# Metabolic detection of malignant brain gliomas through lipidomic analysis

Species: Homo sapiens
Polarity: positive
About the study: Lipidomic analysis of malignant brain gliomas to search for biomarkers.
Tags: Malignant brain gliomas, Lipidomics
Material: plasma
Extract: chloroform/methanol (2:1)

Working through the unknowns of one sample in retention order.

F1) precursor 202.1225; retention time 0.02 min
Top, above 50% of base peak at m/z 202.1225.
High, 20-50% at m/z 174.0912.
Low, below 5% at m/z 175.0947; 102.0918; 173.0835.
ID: Neutral losses: C2H4 to 174.0912. [M+H]+ of C13H15NO; best candidate, uncertain: 6-ethoxy-2,4-dimethylquinoline, CCOc1ccc2nc(C)cc(C)c2c1.
Chance of each structure for C13H15NO [M+H]+: 6-ethoxy-2,4-dimethylquinoline, CCOc1ccc2nc(C)cc(C)c2c1 (0.66); something else (0.34)

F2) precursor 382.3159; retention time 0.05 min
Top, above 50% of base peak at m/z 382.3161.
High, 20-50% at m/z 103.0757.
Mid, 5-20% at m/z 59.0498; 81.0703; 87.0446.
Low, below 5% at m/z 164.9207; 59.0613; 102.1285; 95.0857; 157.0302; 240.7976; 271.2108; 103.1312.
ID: By mass alone: 102.1285 C6H16N+, 87.0446 C4H7O2+, 81.0703 C6H9+, 59.0613 C2H7N2+, 59.0498 C3H7O+. Ranked ion formulas (unconfirmed): C20H40N5O2+ 0.23. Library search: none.

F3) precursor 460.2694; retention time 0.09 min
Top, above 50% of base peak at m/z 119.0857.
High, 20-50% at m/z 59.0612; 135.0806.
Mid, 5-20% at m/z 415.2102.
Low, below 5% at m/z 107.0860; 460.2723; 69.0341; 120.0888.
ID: By mass alone: 119.0857 C9H11+, 59.0612 C2H7N2+. No confident formula. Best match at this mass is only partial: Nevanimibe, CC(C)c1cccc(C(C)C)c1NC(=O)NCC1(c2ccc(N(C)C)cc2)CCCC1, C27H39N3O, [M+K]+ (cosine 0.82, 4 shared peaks).

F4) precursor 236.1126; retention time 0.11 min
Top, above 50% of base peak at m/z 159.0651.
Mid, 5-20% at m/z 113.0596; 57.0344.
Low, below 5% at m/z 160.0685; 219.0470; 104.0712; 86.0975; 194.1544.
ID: [M+NH4]+ of C9H14O6; probably triacetin, CC(=O)OCC(COC(C)=O)OC(C)=O or a near isomer.
Chance of each structure for C9H14O6 [M+NH4]+: triacetin, CC(=O)OCC(COC(C)=O)OC(C)=O (0.42); 1,1-diacetyloxypropan-2-yl acetate, CC(=O)OC(C)C(OC(C)=O)OC(C)=O (0.04); something else (0.54)

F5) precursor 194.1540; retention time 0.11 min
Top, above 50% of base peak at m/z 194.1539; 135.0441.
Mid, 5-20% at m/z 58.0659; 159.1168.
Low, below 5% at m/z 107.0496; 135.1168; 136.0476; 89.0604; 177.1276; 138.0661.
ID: Neutral losses: H2O + NH3 to 159.1168. Likely formula C12H19NO ([M+H]+, ion C12H20NO+).

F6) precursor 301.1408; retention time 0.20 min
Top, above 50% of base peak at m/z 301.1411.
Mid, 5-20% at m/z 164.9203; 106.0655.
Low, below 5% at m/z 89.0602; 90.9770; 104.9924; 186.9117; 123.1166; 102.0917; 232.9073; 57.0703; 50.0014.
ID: By mass alone: 106.0655 C7H8N+, 89.0602 C4H9O2+, 57.0703 C4H9+. Often a marker: 89.0602 (polyethylene glycol unit); isomers are possible. No confident formula. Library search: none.

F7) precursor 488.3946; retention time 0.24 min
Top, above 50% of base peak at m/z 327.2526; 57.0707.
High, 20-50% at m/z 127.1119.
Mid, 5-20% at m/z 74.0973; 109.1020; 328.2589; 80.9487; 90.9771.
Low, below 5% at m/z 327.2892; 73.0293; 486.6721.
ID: Tentative composition C27H54NO6+.

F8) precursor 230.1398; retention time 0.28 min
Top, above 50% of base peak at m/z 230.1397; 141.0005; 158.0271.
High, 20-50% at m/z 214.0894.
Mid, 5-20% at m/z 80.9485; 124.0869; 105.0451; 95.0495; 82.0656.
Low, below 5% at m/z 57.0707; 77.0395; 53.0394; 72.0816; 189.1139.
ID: Tentative composition C12H16N5+. The call may need more than this one scan. Some main peaks are unassigned, so the spectrum may be mixed.

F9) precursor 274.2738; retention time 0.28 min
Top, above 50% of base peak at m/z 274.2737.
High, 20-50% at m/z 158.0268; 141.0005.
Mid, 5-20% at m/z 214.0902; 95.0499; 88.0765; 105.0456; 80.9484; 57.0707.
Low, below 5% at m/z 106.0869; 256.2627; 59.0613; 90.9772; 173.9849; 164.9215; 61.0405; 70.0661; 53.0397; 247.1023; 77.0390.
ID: The ion is C16H36NO2+.

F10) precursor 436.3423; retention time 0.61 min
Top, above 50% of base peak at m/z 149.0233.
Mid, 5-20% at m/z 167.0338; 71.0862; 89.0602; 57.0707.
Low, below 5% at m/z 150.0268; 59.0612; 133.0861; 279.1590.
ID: Likely formula C26H42O4 ([M+NH4]+, ion C26H46NO4+). Likely class: Benzene and substituted derivatives.
Chance of each structure for C26H42O4 [M+NH4]+: Dinonyl phthalate, CCCCCCCCCOC(=O)c1ccccc1C(=O)OCCCCCCCCC (0.11); Octyl decyl phthalate, CCCCCCCCCCOC(=O)c1ccccc1C(=O)OCCCCCCCC (0.05); 1-O-heptyl 2-O-undecyl benzene-1,2-dicarboxylate, CCCCCCCCCCCOC(=O)c1ccccc1C(=O)OCCCCCCC (0.04); bis(2-ethylheptyl) benzene-1,2-dicarboxylate, CCCCCC(CC)COC(=O)c1ccccc1C(=O)OCC(CC)CCCCC (0.03); something else (0.77)

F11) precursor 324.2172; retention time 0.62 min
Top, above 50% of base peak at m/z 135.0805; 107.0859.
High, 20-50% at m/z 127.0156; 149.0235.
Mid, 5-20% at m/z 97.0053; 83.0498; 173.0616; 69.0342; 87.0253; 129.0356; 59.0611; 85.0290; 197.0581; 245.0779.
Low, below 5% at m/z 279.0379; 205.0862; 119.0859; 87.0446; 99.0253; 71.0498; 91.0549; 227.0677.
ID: Tentative composition C18H30NO4+.

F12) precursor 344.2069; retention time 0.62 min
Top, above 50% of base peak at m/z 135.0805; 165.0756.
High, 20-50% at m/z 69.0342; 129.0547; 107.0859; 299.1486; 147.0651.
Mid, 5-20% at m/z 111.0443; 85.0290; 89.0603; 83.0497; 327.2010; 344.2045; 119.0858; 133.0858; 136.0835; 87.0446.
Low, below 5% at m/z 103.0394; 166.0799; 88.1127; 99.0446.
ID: Tentative composition C17H30NO6+.

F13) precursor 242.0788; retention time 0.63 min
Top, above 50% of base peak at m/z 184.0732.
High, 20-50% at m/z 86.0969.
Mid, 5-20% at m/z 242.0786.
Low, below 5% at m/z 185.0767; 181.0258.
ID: By mass alone: 86.0969 C5H12N+. Ranked ion formulas (unconfirmed): C7H17NO6P+ 0.52; C12H13NNaO3+ 0.09. The first would be C7H16NO6P as [M+H]+. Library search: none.

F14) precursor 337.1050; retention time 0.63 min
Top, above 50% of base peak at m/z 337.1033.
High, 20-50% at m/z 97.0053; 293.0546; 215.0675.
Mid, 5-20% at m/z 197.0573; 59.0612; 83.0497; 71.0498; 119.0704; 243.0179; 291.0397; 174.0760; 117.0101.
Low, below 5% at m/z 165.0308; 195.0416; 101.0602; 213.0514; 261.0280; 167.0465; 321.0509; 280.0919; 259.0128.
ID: Likely formula C15H22O6 ([M+K]+, ion C15H22KO6+). This ion alone may not settle the call.

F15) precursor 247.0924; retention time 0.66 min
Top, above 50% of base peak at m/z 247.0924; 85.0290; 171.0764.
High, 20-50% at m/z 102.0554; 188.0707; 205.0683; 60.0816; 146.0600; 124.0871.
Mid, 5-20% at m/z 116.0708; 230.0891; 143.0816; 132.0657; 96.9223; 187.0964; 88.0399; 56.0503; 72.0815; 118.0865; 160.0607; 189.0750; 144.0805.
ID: Tentative composition C9H15N2O6+. The call may need more than this one scan.
